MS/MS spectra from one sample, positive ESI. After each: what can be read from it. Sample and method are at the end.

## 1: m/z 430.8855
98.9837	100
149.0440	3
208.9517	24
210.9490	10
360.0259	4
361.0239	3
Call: Likely inorganic or metal-containing ion. Confidence 0.80. Elutes at 6 s.

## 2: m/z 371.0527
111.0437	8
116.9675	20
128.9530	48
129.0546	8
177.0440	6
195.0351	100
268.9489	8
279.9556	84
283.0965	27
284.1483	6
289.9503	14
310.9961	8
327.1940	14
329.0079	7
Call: Likely metal adduct ion. This scan alone may not settle the call. Confidence 0.76. Elutes at 12 s.

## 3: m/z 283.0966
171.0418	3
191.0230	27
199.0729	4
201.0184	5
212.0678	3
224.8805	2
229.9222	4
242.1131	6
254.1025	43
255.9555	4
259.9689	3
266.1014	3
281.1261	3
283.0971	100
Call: Likely metal adduct ion. Confidence 0.55. Elutes at 13 s.

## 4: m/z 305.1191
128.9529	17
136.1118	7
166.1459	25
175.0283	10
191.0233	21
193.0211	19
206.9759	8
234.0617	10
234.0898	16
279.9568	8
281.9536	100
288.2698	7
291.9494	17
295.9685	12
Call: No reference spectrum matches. No formula scored well. Elutes at 16 s.

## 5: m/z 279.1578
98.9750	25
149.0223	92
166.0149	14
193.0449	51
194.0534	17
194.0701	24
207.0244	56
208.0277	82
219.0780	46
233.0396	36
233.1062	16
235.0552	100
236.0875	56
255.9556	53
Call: Ion formula probably C16H23O4+. This scan alone may not settle the call. Elutes at 37 s.

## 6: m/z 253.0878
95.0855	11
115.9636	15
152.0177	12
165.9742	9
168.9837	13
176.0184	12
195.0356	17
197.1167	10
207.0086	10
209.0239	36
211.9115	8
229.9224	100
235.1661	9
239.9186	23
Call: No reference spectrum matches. No formula scored well. Fragments with one fitting formula: 95.0855 C7H11+. Elutes at 40 s.

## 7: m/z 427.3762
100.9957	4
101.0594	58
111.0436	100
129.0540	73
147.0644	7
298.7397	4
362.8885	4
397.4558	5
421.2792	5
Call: C26H51O4+; most likely C26H50O4 as [M+H]+. No structure assigned. Likely class: Fatty Acyls. Confidence 0.99. Elutes at 43 s.
Assigned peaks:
  m/z 147.0644 C6H11O4+
  m/z 129.0540 C6H9O3+
  m/z 111.0436 C6H7O2+
  m/z 101.0594 C5H9O2+
Structure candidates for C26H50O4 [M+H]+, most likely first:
  bis(8-methylnonyl) hexanedioate, CC(C)CCCCCCCOC(=O)CCCCC(=O)OCCCCCCCC(C)C (0.21)
  didecyl hexanedioate, CCCCCCCCCCOC(=O)CCCCC(=O)OCCCCCCCCCC (0.08)
  bis(5-methyl-2-propan-2-ylhexyl) hexanedioate, CC(C)CCC(COC(=O)CCCCC(=O)OCC(CCC(C)C)C(C)C)C(C)C (0.03)
  not listed (0.68)

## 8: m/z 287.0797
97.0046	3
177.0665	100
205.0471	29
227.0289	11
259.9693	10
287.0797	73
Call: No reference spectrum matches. Formula candidates: C9H21O6P2+, score 0.18. Elutes at 46 s.

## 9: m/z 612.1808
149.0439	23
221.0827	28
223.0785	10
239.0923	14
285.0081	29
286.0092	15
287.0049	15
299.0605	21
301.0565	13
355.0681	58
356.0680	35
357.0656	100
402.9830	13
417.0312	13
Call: Likely siloxane background ion. This scan alone may not settle the call. Confidence 0.87. Elutes at 53 s.

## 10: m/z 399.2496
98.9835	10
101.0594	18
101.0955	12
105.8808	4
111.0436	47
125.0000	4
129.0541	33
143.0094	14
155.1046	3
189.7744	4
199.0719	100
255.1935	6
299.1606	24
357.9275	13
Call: Likely Tri(butoxyethyl)phosphate, CCCCOCCOP(=O)(OCCOCCCC)OCCOCCCC or a close isomer (C18H39O7P, [M+H]+). Likely class: Organic phosphoric acids and derivatives. Confidence 0.86. Elutes at 57 s.
Assigned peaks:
  m/z 299.1606 C12H28O6P+
  m/z 255.1935 C15H27O3+
  m/z 199.0719 C6H16O5P+
  m/z 143.0094 C2H8O5P+
  m/z 129.0541 C6H9O3+
  m/z 125.0000 C2H6O4P+
  m/z 111.0436 C6H7O2+
  m/z 101.0955 C6H13O+
  m/z 101.0594 C5H9O2+
  m/z 98.9835 H4O4P+
Structure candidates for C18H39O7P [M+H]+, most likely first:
  Tri(butoxyethyl)phosphate, CCCCOCCOP(=O)(OCCOCCCC)OCCOCCCC (0.43)
  not listed (0.57)

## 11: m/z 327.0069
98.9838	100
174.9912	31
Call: Ion formula probably C9H19Cl3O4P+. Likely class: Organic phosphoric acids and derivatives. Confidence 0.88. Elutes at 58 s.
Structure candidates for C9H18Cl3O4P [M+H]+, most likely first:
  Tris(1-chloro-2-propyl)phosphate, CC(CCl)OP(=O)(OC(C)CCl)OC(C)CCl (0.30)
  Tris(2-chloropropyl) phosphate, CC(Cl)COP(=O)(OCC(C)Cl)OCC(C)Cl (0.04)
  not listed (0.66)

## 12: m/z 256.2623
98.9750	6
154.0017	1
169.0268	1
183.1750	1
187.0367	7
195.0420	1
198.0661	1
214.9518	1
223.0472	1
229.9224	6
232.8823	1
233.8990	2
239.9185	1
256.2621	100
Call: Ion formula probably C16H34NO+. This scan alone may not settle the call. Elutes at 71 s.

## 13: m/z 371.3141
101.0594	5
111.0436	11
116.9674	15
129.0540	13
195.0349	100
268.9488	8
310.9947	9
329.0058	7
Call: The ion is C22H43O4+. Much of the strong signal is not assigned to this ion. Elutes at 75 s.

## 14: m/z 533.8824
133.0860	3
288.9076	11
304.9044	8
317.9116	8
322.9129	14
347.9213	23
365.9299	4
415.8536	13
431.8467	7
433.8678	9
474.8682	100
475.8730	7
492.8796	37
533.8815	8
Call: Likely inorganic or metal-containing ion. Confidence 0.80. Elutes at 90 s.

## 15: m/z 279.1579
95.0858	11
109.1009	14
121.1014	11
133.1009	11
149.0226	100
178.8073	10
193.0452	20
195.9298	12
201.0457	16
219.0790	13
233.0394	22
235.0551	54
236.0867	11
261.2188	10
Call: C16H23O4+; most likely C16H22O4 as [M+H]+. No structure assigned. Elutes at 101 s.

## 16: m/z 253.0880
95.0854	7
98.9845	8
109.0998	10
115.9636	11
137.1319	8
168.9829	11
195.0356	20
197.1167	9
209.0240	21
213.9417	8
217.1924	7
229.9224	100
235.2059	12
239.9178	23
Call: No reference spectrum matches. No formula scored well. Fragments with one fitting formula: 95.0854 C7H11+. Elutes at 103 s.

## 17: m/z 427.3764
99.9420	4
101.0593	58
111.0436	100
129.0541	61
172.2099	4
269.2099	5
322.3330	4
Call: C26H51O4+; most likely C26H50O4 as [M+H]+. No structure assigned. Likely class: Fatty Acyls. Confidence 0.99. Elutes at 108 s.
Assigned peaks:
  m/z 269.2099 C16H29O3+
  m/z 129.0541 C6H9O3+
  m/z 111.0436 C6H7O2+
  m/z 101.0593 C5H9O2+
Structure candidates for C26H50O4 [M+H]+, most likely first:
  bis(8-methylnonyl) hexanedioate, CC(C)CCCCCCCOC(=O)CCCCC(=O)OCCCCCCCC(C)C (0.21)
  didecyl hexanedioate, CCCCCCCCCCOC(=O)CCCCC(=O)OCCCCCCCCCC (0.08)
  bis(5-methyl-2-propan-2-ylhexyl) hexanedioate, CC(C)CCC(COC(=O)CCCCC(=O)OCC(CCC(C)C)C(C)C)C(C)C (0.03)
  not listed (0.68)

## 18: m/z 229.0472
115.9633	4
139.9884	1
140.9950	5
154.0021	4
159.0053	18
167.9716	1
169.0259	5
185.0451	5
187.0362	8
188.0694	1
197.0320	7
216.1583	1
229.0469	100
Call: Reads as nickel adduct ion (NiC8H15N2O2+). Confidence 0.63. Elutes at 117 s.

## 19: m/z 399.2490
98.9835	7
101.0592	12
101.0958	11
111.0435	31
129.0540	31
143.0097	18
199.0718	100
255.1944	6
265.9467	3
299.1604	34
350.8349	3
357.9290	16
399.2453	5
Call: Likely Tri(butoxyethyl)phosphate, CCCCOCCOP(=O)(OCCOCCCC)OCCOCCCC or a close isomer (C18H39O7P, [M+H]+). Likely class: Organic phosphoric acids and derivatives. Confidence 0.86. Elutes at 120 s.
Assigned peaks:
  m/z 399.2453 C18H40O7P+ precursor
  m/z 299.1604 C12H28O6P+
  m/z 255.1944 C15H27O3+
  m/z 199.0718 C6H16O5P+
  m/z 143.0097 C2H8O5P+
  m/z 129.0540 C6H9O3+
  m/z 111.0435 C6H7O2+
  m/z 101.0958 C6H13O+
  m/z 101.0592 C5H9O2+
  m/z 98.9835 H4O4P+
Structure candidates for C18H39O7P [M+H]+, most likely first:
  Tri(butoxyethyl)phosphate, CCCCOCCOP(=O)(OCCOCCCC)OCCOCCCC (0.44)
  not listed (0.56)

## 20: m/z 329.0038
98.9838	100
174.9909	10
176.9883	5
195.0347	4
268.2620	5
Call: Ion formula probably C9H19Cl3O4P+. What was isolated is the M+2 isotope of that ion. Confidence 0.67. Elutes at 125 s.

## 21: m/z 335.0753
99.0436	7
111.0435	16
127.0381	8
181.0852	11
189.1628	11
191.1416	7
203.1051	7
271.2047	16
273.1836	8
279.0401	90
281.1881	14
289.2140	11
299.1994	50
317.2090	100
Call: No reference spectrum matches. No formula scored well. Fragments with one fitting formula: 111.0435 C6H7O2+, 99.0436 C5H7O2+. Elutes at 163 s.

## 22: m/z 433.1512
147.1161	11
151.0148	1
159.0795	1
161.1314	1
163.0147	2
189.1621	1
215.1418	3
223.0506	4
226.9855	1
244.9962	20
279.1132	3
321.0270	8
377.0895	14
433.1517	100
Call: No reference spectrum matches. Formula candidates: C24H27NaO4P+, score 0.14. Precursor loses C4H8 to 377.0895. Fragments with one fitting formula: 161.1314 C12H17+, 147.1161 C11H15+. Elutes at 172 s.

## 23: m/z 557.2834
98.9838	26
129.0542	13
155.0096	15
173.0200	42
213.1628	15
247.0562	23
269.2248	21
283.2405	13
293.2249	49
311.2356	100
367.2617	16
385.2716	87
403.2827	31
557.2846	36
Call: Likely the lipid LPG 22:6 (C28H45O9P, [M+H]+). Confidence 0.85. Elutes at 174 s.
Assigned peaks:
  m/z 557.2846 C28H46O9P+ precursor
  m/z 403.2827 C25H39O4+
  m/z 367.2617 C25H35O2+
  m/z 311.2356 C22H31O+
  m/z 293.2249 C22H29+
  m/z 283.2405 C21H31+
  m/z 269.2248 C20H29+
  m/z 247.0562 C6H16O8P+
  m/z 213.1628 C16H21+
  m/z 173.0200 C3H10O6P+
  m/z 155.0096 C3H8O5P+
  m/z 129.0542 C6H9O3+
  m/z 98.9838 H4O4P+

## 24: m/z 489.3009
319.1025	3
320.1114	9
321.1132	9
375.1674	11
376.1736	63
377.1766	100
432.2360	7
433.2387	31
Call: Ion formula probably C29H44O4P+. What was isolated is the M+2 isotope of that ion. Elutes at 174 s.

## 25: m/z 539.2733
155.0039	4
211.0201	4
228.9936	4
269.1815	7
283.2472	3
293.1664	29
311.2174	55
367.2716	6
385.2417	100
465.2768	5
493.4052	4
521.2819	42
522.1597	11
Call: Ion formula probably C28H44O8P+. Another ion of the same compound would help confirm this. Much of the strong signal is not assigned to this ion. Elutes at 176 s.

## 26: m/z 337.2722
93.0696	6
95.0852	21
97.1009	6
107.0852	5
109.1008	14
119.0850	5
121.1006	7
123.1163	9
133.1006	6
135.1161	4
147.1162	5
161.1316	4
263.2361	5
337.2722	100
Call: Likely the lipid MG 18:2 (C21H38O4, [M+H-H2O]+). Confidence 0.72. Elutes at 179 s.
Assigned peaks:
  m/z 337.2722 C21H37O3+ precursor
  m/z 263.2361 C18H31O+ (loss of C3H6O2)
  m/z 161.1316 C12H17+
  m/z 147.1162 C11H15+
  m/z 135.1161 C10H15+
  m/z 133.1006 C10H13+
  m/z 123.1163 C9H15+
  m/z 121.1006 C9H13+
  m/z 119.0850 C9H11+
  m/z 109.1008 C8H13+
  m/z 107.0852 C8H11+
  m/z 97.1009 C7H13+
  m/z 95.0852 C7H11+
  m/z 93.0696 C7H9+

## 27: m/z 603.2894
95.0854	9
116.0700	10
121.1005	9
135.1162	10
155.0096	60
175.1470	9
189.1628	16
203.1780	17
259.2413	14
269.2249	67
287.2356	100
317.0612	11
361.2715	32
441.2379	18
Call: Ion formula probably C29H48O11P+. Confidence 0.69. Elutes at 181 s.
Assigned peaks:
  m/z 441.2379 C23H38O6P+
  m/z 361.2715 C23H37O3+
  m/z 317.0612 C9H18O10P+
  m/z 287.2356 C20H31O+
  m/z 269.2249 C20H29+
  m/z 259.2413 C19H31+
  m/z 203.1780 C15H23+
  m/z 189.1628 C14H21+
  m/z 175.1470 C13H19+
  m/z 155.0096 C3H8O5P+
  m/z 135.1162 C10H15+
  m/z 121.1005 C9H13+
  m/z 95.0854 C7H11+

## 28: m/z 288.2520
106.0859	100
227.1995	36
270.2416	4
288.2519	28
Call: Likely Lauryl diethanolamide, CCCCCCCCCCCC(=O)N(CCO)CCO or a close isomer (C16H33NO3, [M+H]+). Likely class: Fatty Acyls. Confidence 0.83. Elutes at 193 s.
Assigned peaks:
  m/z 288.2519 C16H34NO3+ precursor
  m/z 270.2416 C16H32NO2+ (loss of H2O)
  m/z 227.1995 C14H27O2+ (loss of C2H7NO)
  m/z 106.0859 C4H12NO2+
Structure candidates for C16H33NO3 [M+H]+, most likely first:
  Lauryl diethanolamide, CCCCCCCCCCCC(=O)N(CCO)CCO (0.43)
  not listed (0.57)

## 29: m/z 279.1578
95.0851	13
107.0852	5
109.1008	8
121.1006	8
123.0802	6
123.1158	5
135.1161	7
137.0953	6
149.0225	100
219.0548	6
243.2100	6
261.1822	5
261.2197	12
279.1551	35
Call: C16H23O4+; most likely C16H22O4 as [M+H]+. No structure assigned. Likely class: Benzene and substituted derivatives. Confidence 0.96. Elutes at 194 s.
Assigned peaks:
  m/z 279.1551 C16H23O4+ precursor
  m/z 149.0225 C8H5O3+
  m/z 137.0953 C9H13O+
  m/z 135.1161 C10H15+
  m/z 123.1158 C9H15+
  m/z 123.0802 C8H11O+
  m/z 121.1006 C9H13+
  m/z 109.1008 C8H13+
  m/z 107.0852 C8H11+
  m/z 95.0851 C7H11+
Structure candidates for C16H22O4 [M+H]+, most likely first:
  Dibutyl phthalate, CCCCOC(=O)c1ccccc1C(=O)OCCCC (0.20)
  Diisobutyl phthalate, CC(C)COC(=O)c1ccccc1C(=O)OCC(C)C (0.11)
  MEHP, CCCCC(CC)COC(=O)c1ccccc1C(=O)O (0.06)
  Octyl hydrogen phthalate, CCCCCCCCOC(=O)c1ccccc1C(=O)O (0.04)
  not listed (0.59)

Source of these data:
Source: Mus musculus
MS platform: LTQ Orbitrap Velos Pro
Study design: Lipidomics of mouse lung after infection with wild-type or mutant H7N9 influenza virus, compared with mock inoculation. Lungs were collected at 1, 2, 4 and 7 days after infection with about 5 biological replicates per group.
Run details: method: lipidomics LC-MS/MS positive mode, LTQ Orbitrap Velos Pro; material: lung; time: 7 days
Project: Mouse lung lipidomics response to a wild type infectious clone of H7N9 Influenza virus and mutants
Tags: omics, lipidomics, H7N9
